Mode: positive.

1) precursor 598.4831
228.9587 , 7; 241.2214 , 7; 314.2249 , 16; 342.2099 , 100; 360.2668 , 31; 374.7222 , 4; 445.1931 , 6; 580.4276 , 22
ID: Ranked ion formulas (unconfirmed): C35H68NO4S+ (52% of fragment height). It comes off at 2955 s.

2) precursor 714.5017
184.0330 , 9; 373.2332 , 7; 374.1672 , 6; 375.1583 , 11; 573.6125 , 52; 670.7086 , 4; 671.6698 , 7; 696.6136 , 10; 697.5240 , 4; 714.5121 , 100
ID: Best ion formula, uncertain: C37H74NNaO8P+. It comes off at 2956 s.

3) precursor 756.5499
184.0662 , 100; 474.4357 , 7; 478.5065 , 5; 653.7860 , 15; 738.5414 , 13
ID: The ion is C42H79NO8P+. This scan alone may not settle the call. It comes off at 2961 s.

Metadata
Source: Mus musculus
Instrument: LTQ Orbitrap Velos
Run details: material: brain cortex; extract: MPLEx chloroform/methanol, lipid phase; strain: C57BL/6J; treatment: wild-type West Nile virus; method: LC-MS/MS lipidomics, positive mode, C18 150 mm; time: 6 days
Dataset: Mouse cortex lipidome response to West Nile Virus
